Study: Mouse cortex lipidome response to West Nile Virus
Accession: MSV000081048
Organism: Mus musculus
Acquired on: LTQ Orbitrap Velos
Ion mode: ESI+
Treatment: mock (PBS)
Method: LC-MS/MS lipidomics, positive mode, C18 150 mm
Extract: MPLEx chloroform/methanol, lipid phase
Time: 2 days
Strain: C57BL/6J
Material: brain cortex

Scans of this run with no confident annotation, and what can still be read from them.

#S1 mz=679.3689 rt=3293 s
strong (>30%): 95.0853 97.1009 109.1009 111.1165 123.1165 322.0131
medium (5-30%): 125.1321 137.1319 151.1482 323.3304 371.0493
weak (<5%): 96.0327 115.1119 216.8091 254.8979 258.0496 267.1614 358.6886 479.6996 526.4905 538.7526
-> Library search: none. Formula candidates: C33H59O12S+ 0.54. If right, neutral C33H58O12S, [M+H]+. Assuming C33H59O12S+: main product ions: 323.3304 C22H43O+, 267.1614 C12H27O4S+, 151.1482 C11H19+, 137.1319 C10H17+, 125.1321 C9H17+, 123.1165 C9H15+, 111.1165 C8H15+, 109.1009 C8H13+, 97.1009 C7H13+, 95.0853 C7H11+.

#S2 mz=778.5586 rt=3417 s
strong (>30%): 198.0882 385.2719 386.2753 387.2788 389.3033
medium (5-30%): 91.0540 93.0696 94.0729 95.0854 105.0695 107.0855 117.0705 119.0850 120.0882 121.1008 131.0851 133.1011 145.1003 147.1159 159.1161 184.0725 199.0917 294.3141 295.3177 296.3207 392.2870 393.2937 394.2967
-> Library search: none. Formula: undetermined. By mass alone: 159.1161 C12H15+, 147.1159 C11H15+, 145.1003 C11H13+, 133.1011 C10H13+, 131.0851 C10H11+, 121.1008 C9H13+, 119.0850 C9H11+, 107.0855 C8H11+, 105.0695 C8H9+, 95.0854 C7H11+, 93.0696 C7H9+, 91.0540 C7H7+. Commonly read as 91.0540 (benzyl or tropylium), though other structures fit.

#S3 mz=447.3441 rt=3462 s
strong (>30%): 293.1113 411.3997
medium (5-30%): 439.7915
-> Ion formula probably C28H47O4+. Much of the strong signal is not assigned to this ion.

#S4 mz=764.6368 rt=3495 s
strong (>30%): 264.2682 [C18H34N+]
medium (5-30%): 184.0731 [C9H12O4+•] 185.0767 252.2682 [C17H34N+] 282.2789 [C18H36NO+]
weak (<5%): 102.1278 186.0775 266.2840 584.5756 586.5909 602.5860
-> Likely the lipid HexCer 40:2;O2 (C46H87NO8, [M+H-H2O]+).

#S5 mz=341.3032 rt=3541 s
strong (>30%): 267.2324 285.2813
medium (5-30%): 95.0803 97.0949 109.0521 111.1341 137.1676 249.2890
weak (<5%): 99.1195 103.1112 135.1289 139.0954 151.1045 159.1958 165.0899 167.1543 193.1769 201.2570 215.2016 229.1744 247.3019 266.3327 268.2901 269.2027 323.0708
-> Ion formula probably C21H41O3+.

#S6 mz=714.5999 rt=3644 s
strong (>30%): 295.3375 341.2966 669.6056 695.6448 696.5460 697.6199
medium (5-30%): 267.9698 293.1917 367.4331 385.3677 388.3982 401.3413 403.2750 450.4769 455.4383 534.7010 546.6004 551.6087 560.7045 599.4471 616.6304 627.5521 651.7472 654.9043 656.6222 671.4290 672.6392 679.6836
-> Ion formula probably C45H80NO5+. A better scan would help confirm this.

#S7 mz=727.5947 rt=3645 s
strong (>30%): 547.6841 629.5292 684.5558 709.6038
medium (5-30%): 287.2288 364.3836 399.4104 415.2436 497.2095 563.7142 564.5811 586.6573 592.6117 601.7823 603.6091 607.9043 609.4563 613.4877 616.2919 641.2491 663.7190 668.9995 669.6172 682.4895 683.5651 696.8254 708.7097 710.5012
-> Ion formula probably C45H79N2O5+. Another ion of the same compound would help confirm this.

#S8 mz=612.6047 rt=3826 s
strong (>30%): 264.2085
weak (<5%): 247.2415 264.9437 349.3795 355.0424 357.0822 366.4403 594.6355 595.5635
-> Ion formula probably C42H78NO+. Another ion of the same compound would help confirm this. Much of the strong signal is not assigned to this ion.

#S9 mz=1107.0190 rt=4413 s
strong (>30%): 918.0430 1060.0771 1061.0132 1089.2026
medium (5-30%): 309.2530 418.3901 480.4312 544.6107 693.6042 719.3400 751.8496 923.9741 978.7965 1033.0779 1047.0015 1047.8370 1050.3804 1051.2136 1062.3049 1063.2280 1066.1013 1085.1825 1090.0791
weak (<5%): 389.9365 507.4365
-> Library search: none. Formula: undetermined. Losses from the precursor: CH2O2 to 1061.0132, C2H4O2 to 1047.0015.

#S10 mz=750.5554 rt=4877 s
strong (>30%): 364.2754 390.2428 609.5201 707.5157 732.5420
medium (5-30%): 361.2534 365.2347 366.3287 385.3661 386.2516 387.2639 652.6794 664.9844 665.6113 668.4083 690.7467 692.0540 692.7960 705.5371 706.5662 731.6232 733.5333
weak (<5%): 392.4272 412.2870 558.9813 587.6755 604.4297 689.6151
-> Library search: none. Formula candidates: C49H72N3O3+ 0.16. Losses from the precursor: CO2 to 706.5662.

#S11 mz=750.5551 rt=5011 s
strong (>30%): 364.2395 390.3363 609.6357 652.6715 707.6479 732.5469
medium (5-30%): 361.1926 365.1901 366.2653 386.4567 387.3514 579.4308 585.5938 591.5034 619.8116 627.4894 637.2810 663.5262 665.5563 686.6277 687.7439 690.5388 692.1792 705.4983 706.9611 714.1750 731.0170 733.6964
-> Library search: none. Formula: undetermined. Losses from the precursor: H2O to 732.5469, C2H7N to 705.4983.

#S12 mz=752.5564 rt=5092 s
strong (>30%): 364.2343 392.2933
medium (5-30%): 361.3052 389.3473 391.6631 611.6012 654.5184 [C38H73NO5P+ (loss of C5H6O2)] 691.7904 692.6682 693.6857 709.5852 734.6599 735.5204
weak (<5%): 294.2783 365.0369 414.3000 463.4308 491.2804 567.2862 568.6146 604.3950 609.8068 653.5083 666.9514 671.0636 676.2039 708.5475 710.1877
-> Ion formula probably C43H79NO7P+.
